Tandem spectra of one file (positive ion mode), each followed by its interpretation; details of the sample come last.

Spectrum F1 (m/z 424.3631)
407.337=1000 [C22H47O6+ loss of NH3] 408.345=360 424.362=204 [C22H50NO6+ precursor] 133.084=173
89.059=159 407.389=120 257.247=93 164.215=79
221.138=79 239.146=74 235.085=68 408.405=66
91.070=63 376.751=62
What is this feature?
[M+NH4]+ of C22H46O6; a weak lead is Laureth-5, CCCCCCCCCCCCOCCOCCOCCOCCOCCO or something close to it. A better scan would help confirm this. (p = 0.50). Observed at 6.9 min.
Structure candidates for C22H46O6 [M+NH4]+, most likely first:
  Laureth-5, CCCCCCCCCCCCOCCOCCOCCOCCOCCO (0.50)
  other (0.50)

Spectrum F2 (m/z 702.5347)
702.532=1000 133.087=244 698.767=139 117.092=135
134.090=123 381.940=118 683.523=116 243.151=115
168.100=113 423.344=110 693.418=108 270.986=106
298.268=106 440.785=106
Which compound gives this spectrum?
Best ion formula, uncertain: C35H76NO12+. A better scan would help confirm this. Observed at 6.9 min.

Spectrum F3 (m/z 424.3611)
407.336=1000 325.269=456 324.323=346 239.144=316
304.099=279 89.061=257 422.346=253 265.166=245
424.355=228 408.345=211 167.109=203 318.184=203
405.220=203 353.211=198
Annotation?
Best ion formula, uncertain: C22H50NO6+. A better scan would help confirm this. Much of the strong signal is not assigned to this ion. Observed at 6.9 min.

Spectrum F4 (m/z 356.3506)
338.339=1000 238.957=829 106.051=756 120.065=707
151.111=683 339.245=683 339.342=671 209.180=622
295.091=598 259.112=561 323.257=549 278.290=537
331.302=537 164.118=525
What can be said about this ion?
Best ion formula, uncertain: C22H46NO2+. A better scan would help confirm this. Much of the strong signal is not assigned to this ion. Observed at 6.9 min.

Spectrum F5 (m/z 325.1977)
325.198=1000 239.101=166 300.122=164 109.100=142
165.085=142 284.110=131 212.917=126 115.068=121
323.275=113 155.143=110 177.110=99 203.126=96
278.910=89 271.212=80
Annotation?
Ion formula C16H30NaO5+; adduct and structure open. Another ion of the same compound would help confirm this. Observed at 7.0 min.

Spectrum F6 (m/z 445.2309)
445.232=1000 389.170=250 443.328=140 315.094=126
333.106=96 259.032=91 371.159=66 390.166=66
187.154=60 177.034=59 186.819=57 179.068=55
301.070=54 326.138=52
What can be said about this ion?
Best ion formula, uncertain: C20H39NaO7P+. Another ion of the same compound would help confirm this. Observed at 7.0 min.

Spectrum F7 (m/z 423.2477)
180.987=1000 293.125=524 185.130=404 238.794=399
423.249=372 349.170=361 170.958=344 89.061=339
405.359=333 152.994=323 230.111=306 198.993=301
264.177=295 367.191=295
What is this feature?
Best ion formula, uncertain: C20H40O7P+. A better scan would help confirm this. Much of the strong signal is not assigned to this ion. Observed at 7.0 min.

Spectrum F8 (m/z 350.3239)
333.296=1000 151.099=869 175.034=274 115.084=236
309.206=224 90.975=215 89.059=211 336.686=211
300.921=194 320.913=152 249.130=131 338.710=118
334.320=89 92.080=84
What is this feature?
Best ion formula, uncertain: C19H44NO4+. A better scan would help confirm this. Observed at 7.0 min.

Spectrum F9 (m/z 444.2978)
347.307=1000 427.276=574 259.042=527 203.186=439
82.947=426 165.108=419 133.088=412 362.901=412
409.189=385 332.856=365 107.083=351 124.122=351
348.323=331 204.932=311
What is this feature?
Ion formula C20H46NO7S+; adduct and structure open. A better scan would help confirm this. Much of the strong signal is not assigned to this ion. Observed at 7.1 min.

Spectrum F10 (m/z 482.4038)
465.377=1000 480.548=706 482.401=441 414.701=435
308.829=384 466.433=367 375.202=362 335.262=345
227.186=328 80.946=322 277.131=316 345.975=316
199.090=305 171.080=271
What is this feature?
Ion formula C25H56NO7+; adduct and structure open. A better scan would help confirm this. Much of the strong signal is not assigned to this ion. Observed at 7.1 min.

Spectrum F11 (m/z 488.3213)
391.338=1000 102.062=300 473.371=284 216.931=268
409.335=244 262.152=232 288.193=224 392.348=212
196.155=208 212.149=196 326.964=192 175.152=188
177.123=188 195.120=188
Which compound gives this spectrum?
Best ion formula, uncertain: C22H50NO8S+. A better scan would help confirm this. Observed at 7.1 min.

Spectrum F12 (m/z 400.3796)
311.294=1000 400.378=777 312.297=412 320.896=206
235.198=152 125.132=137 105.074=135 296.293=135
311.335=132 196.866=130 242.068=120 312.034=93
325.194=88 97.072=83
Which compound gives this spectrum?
Best ion formula, uncertain: C24H50NO3+. Observed at 7.2 min.

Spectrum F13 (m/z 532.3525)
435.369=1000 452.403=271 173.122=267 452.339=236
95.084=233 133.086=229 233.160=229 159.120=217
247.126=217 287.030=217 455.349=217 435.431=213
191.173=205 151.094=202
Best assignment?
Best ion formula, uncertain: C24H54NO9S+. A better scan would help confirm this. Observed at 7.2 min.

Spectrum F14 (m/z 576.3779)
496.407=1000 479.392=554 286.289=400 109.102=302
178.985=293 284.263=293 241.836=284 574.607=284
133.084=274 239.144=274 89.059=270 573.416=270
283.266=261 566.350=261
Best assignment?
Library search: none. No formula scored well. Low-mass fragments fit 109.102 C8H13+, 89.059 C4H9O2+. Observed at 7.2 min.

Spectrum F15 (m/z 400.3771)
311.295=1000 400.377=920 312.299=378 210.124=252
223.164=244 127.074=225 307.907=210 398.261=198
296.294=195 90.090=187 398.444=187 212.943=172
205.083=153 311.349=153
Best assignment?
Best ion formula, uncertain: C24H50NO3+. A better scan would help confirm this. Observed at 7.2 min.

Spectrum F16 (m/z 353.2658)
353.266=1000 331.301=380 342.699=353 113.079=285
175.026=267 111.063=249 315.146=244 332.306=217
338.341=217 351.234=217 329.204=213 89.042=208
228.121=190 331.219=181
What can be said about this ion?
Ion formula C19H38NaO4+; adduct and structure open. Another ion of the same compound would help confirm this. Much of the strong signal is not assigned to this ion. Observed at 7.4 min.

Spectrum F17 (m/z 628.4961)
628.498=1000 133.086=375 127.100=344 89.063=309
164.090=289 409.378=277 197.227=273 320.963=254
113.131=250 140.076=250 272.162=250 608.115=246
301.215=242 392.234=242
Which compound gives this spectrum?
Best ion formula, uncertain: C32H70NO10+. A better scan would help confirm this. Observed at 7.5 min.

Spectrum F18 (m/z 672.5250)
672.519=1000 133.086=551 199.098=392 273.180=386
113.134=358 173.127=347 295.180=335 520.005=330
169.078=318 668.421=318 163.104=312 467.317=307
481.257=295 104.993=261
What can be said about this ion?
Best ion formula, uncertain: C34H74NO11+. A better scan would help confirm this. Much of the strong signal is not assigned to this ion. Observed at 7.5 min.

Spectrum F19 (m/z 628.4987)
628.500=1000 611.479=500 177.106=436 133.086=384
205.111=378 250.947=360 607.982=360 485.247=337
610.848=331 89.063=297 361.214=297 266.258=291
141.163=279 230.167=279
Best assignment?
Best ion formula, uncertain: C32H70NO10+. A better scan would help confirm this. Much of the strong signal is not assigned to this ion. Observed at 7.6 min.

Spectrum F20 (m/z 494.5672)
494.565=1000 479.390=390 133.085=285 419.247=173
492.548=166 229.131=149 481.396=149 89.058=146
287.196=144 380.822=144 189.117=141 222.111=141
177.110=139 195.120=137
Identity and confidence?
Best ion formula, uncertain: C34H72N+. This spectrum alone may not be enough to confirm it. Much of the strong signal is not assigned to this ion. Observed at 7.6 min.

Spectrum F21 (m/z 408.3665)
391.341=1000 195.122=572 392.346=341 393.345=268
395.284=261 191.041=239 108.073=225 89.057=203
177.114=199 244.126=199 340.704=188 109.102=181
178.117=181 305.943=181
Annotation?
Best ion formula, uncertain: C22H50NO5+. A better scan would help confirm this. Observed at 7.6 min.

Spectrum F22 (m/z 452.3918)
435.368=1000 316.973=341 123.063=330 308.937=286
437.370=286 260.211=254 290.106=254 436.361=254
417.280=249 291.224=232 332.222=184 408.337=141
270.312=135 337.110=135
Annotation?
Ion formula C24H54NO6+; adduct and structure open. A better scan would help confirm this. Observed at 7.7 min.

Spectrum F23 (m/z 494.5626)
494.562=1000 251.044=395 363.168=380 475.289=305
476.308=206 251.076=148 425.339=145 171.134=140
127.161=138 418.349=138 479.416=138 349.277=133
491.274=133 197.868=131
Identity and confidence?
Best ion formula, uncertain: C34H72N+. A better scan would help confirm this. Much of the strong signal is not assigned to this ion. Observed at 7.7 min.

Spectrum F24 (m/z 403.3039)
171.137=1000 [C10H19O2+] 172.142=263 171.166=141 125.031=122
225.033=113 236.918=111 173.190=108 [C11H25O+] 208.890=108
264.122=102 321.309=100 385.335=98 111.105=87
201.170=87 345.198=82
Identity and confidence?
Best ion formula, uncertain: C22H43O6+. A better scan would help confirm this. (p = 0.74). Observed at 7.7 min.

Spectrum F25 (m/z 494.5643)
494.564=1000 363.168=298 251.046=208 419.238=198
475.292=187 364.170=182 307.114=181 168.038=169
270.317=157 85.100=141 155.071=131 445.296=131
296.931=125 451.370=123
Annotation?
Best ion formula, uncertain: C34H72N+. A better scan would help confirm this. Much of the strong signal is not assigned to this ion. Observed at 7.7 min.

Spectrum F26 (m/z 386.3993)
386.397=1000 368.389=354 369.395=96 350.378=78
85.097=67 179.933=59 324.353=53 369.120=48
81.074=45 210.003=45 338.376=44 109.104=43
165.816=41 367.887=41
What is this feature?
Best ion formula, uncertain: C24H52NO2+. Observed at 7.7 min.

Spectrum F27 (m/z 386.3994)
386.399=1000 [C24H52NO2+ precursor] 368.387=928 [C24H50NO+ loss of H2O] 369.389=344 350.376=267 [C24H48N+ loss of 2 H2O]
97.099=173 338.373=138 339.361=110 [C23H47O+ loss of CH5NO] 109.098=97
137.128=96 99.021=91 167.197=86 327.202=81
350.427=79 366.380=79
What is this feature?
Ion C24H52NO2+, likely [M+H]+ of C24H51NO2; structure open. (p = 0.80). Observed at 7.8 min.

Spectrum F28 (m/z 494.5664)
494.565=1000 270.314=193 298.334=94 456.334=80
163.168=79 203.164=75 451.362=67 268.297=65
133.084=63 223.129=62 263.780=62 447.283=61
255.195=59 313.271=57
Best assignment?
Best ion formula, uncertain: C34H72N+. Observed at 7.8 min.

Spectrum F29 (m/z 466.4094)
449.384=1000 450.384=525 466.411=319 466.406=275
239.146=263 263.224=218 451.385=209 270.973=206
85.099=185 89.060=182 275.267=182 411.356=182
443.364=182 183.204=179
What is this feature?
Best ion formula, uncertain: C25H56NO6+. A better scan would help confirm this. Observed at 8.0 min.

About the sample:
Organism or sample type: Homo sapiens
Mass spectrometer: maXis
Treatment: personal products before study
Time: week 0.5
Material: skin swab, Foot
Method: C18 positive ESI, maXis Q-TOF
Clinical group: healthy
Project: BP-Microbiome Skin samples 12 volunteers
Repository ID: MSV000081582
